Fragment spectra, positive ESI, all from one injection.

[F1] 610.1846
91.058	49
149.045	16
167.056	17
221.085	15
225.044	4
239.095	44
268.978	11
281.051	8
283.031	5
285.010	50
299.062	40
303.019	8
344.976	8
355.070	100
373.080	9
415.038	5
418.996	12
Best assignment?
Likely siloxane background ion. Retention 766 s.

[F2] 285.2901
80.948	6
83.086	5	C6H11+
84.960	4
88.993	4
102.984	4
116.972	6
129.032	5
210.883	8
220.884	6
223.902	5
233.900	21
238.878	11
240.232	100	C15H30NO+ loss of C2H7N
243.884	7
261.894	27
262.878	9
285.290	66	C17H37N2O+ (precursor)
What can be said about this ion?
[M+H]+ of C17H36N2O; probably N-[3-(Dimethylamino)propyl]dodecanamide, CCCCCCCCCCCC(=O)NCCCN(C)C or a near isomer. Retention 787 s.
Ranked candidates for C17H36N2O [M+H]+: 0.45 N-[3-(Dimethylamino)propyl]dodecanamide, CCCCCCCCCCCC(=O)NCCCN(C)C; 0.05 N-[2-(dimethylamino)ethyl]tridecanamide, CCCCCCCCCCCCC(=O)NCCN(C)C; 0.50 other

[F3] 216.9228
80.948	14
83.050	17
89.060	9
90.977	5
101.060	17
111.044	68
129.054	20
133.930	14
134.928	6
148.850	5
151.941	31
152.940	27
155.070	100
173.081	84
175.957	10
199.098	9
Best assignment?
Likely salt cluster ion: C2H2O4ClNa4+. A better scan would help confirm this. Retention 787 s.

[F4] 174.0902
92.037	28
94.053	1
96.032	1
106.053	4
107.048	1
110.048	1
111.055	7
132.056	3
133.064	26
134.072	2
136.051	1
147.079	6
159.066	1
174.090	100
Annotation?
Neutral losses: HCN to 147.079. Low-mass fragments fit 134.072 C7H8N3+, 132.056 C7H6N3+. No confident formula. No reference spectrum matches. Retention 784 s.

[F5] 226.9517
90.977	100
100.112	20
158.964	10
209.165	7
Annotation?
Likely inorganic or metal-containing ion. Retention 784 s.

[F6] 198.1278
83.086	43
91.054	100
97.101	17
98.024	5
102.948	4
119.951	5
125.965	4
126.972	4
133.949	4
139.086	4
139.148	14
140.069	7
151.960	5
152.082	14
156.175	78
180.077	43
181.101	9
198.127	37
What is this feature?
Best ion formula, uncertain: C14H16N+. A better scan would help confirm this. Retention 785 s.

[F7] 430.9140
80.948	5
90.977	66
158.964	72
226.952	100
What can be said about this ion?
Likely inorganic or metal-containing ion. Retention 786 s.

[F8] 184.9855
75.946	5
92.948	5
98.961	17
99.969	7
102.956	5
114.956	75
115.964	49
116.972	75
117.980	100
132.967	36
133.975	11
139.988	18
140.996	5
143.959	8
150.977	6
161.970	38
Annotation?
Likely inorganic or metal-containing ion. Retention 786 s.

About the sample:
Source given for the study: environmental samples
Acquired on: Q Exactive
Sample: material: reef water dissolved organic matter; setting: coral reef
Project: Moorea2021 Diel PearlJam Recharge
Keywords: Coral reefs, DOM
Repository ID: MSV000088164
